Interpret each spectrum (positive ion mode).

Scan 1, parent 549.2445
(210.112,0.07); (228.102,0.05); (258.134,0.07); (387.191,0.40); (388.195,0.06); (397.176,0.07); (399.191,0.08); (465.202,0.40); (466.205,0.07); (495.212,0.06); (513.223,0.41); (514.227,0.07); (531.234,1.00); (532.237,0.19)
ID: Neutral losses: H2O to 531.234, 2 H2O to 513.223, C6H10O5 to 387.191. Ranked ion formulas (unconfirmed): C27H37N2O10+, score 0.61. If right, neutral C27H36N2O10, [M+H]+. Under C27H37N2O10+: fragment formulas: 531.234 C27H35N2O9+, 513.223 C27H33N2O8+, 495.212 C27H31N2O7+, 465.202 C26H29N2O6+, 399.191 C22H27N2O5+, 397.176 C22H25N2O5+, 387.191 C21H27N2O5+, 258.134 C12H20NO5+, 228.102 C14H14NO2+, 210.112 C11H16NO3+. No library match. Observed at 4.0 min.

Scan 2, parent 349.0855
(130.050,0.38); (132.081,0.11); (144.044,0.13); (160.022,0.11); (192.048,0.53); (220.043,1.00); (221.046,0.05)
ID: Ion formula probably C16H17N2O5S+. Observed at 4.1 min.
Fragment ions: 130.050 C5H8NO3+ | 132.081 C9H10N+ | 144.044 C9H6NO+ | 160.022 C9H6NS+ | 192.048 C10H10NOS+ | 220.043 C11H10NO2S+

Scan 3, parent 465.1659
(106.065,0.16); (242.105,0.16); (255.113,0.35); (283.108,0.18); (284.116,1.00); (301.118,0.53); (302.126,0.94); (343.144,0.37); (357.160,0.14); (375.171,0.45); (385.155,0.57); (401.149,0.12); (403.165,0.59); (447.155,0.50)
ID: Ion C25H25N2O7+, likely [M+H]+ of C25H24N2O7; structure open. Observed at 4.2 min.
Fragment ions: 106.065 C7H8N+ | 242.105 C14H14N2O2+• | 255.113 C15H15N2O2+ | 283.108 C16H15N2O3+ | 284.116 C16H16N2O3+• | 301.118 C16H17N2O4+ | 302.126 C16H18N2O4+• | 343.144 C22H19N2O2+ | 357.160 C23H21N2O2+ | 375.171 C23H23N2O3+ loss of C2H2O4 | 385.155 C24H21N2O3+ loss of CH4O4 | 401.149 C24H21N2O4+ loss of CH2O2 + H2O | 403.165 C24H23N2O4+ loss of CH2O3 | 447.155 C25H23N2O6+ loss of H2O

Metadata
Organism or sample type: Streptomyces sp.
MS platform: Q Exactive
Method: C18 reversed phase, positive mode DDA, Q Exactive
Extract: methanol
Time: 14 days
Material: culture extract
Medium: ISP-2 agar
Dataset: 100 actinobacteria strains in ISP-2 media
